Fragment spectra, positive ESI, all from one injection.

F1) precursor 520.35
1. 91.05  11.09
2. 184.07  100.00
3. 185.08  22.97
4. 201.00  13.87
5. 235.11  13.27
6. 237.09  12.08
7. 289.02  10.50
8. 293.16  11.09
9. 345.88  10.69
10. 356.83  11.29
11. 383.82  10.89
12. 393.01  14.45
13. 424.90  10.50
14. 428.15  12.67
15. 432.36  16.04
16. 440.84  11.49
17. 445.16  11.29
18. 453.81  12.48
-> Tentative composition C26H51NO7P+. This scan alone may not settle the call. It comes off at 6.0 min.

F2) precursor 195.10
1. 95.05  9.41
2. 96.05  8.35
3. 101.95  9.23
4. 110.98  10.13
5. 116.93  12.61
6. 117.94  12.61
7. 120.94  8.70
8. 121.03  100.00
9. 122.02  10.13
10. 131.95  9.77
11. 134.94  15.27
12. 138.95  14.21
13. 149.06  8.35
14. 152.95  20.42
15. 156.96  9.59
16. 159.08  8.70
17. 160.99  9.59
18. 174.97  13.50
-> Tentative composition C11H15O3+. This scan alone may not settle the call. It comes off at 5.7 min.

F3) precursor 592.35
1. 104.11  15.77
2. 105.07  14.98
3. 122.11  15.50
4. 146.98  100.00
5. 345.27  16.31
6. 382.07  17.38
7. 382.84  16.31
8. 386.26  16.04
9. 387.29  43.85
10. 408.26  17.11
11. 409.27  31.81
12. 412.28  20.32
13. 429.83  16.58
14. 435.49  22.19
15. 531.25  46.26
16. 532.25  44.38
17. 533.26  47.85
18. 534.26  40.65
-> A weak lead: LPC 22:5, C30H52NO7P, [M+Na]+. This scan alone may not settle the call. Confidence 0.69. It comes off at 6.1 min.

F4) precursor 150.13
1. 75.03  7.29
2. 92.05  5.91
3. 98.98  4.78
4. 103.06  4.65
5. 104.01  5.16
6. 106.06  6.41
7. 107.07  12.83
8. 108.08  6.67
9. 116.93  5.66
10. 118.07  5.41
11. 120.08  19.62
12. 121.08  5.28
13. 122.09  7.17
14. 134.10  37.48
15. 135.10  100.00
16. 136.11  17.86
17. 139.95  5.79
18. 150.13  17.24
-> Tentative composition C10H16N+. Confidence 0.64. It comes off at 4.3 min.

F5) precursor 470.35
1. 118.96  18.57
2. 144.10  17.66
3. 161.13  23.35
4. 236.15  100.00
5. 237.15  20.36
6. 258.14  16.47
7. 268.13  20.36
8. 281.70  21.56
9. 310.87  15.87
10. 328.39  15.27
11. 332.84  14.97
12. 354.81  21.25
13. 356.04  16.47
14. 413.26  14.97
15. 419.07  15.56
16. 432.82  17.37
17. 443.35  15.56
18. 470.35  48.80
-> Tentative composition C26H48NO6+. This scan alone may not settle the call. It comes off at 5.8 min.

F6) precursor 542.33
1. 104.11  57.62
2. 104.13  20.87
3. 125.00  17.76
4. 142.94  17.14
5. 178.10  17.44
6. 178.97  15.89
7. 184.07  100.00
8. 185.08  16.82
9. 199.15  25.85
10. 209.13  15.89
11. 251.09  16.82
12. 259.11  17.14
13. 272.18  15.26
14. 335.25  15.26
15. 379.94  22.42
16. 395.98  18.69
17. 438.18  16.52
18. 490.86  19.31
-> A weak lead: LPC 20:5, C28H48NO7P, [M+H]+. This scan alone may not settle the call. Confidence 0.68. It comes off at 5.9 min.

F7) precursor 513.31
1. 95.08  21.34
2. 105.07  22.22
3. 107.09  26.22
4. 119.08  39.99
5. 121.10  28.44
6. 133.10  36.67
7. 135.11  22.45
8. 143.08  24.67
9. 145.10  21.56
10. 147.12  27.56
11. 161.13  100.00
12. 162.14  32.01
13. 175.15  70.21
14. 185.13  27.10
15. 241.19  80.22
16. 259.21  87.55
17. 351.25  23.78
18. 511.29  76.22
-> Tentative composition C27H45O9+. This scan alone may not settle the call. Confidence 0.56. It comes off at 5.9 min.

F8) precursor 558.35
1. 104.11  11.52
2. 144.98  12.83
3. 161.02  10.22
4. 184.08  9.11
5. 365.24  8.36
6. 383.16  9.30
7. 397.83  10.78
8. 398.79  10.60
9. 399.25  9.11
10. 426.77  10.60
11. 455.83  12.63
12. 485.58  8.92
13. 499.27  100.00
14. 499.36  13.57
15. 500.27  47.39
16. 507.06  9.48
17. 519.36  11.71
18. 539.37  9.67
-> [M+Na]+ of C30H49NO7; a weak lead is LDGCC 20:5, CCC=CCC=CCC=CCC=CCC=CCCCC(=O)OCC(O)COC(OCC[N+](C)(C)C)C(=O)[O-] or something close to it. Another ion of the same compound would help confirm this. Confidence 0.54. It comes off at 5.9 min.

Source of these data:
Source: Acropora yongei
MS platform: maXis
Study design: Acropora yongei corals were examined for changes in platelet-activating factor (PAF) and related lipids under tissue growth, shading versus higher UV light, and competitive interactions.
This injection: material: coral tissue extract; extract: 70% methanol; method: C18 UPLC, positive ESI, maXis Q-TOF
Study: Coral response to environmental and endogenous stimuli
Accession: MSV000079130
